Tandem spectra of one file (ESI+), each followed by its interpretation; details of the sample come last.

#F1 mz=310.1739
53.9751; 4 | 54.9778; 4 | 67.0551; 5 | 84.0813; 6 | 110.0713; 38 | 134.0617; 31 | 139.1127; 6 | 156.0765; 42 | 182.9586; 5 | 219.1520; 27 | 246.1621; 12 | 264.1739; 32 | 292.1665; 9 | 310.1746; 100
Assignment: Fragments with one fitting formula: 156.0765 C6H10N3O2+, 84.0813 C5H10N+, 67.0551 C5H7+. Formula: undetermined. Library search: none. tR 0.7 min.

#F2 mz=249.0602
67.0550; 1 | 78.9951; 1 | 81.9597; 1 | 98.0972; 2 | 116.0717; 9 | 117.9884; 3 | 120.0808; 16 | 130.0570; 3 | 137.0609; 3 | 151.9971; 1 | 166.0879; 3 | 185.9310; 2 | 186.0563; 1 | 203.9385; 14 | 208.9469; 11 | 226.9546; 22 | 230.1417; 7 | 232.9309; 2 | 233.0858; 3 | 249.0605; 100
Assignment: Fragments with one fitting formula: 67.0550 C5H7+. Formula: undetermined. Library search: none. tR 0.8 min.

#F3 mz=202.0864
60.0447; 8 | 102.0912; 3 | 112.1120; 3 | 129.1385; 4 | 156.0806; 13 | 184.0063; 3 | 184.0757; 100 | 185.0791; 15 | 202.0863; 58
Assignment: Losses from the precursor: H2O to 184.0757, CH2O2 to 156.0806. Candidate ion formulas, none certain: C12H12NO2+ 0.96. The first would be C12H11NO2 as [M+H]+. Under C12H12NO2+: peaks explained: 184.0757 C12H10NO+, 156.0806 C11H10N+, 60.0447 C2H6NO+. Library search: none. tR 0.8 min.

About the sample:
Organism: Homo sapiens
MS platform: Q Exactive
Study design: Untargeted metabolomics of human plasma and stool samples to study the effect of sleep and circadian disruption. Runs include plasma and stool samples plus solvent blanks, methanol QC and standard mix runs.
Preparation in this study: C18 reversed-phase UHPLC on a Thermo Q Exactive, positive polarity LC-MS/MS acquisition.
Material: blood plasma
Method: C18 RP-UHPLC, positive mode, Q Exactive
Study: ONR HumanStudy
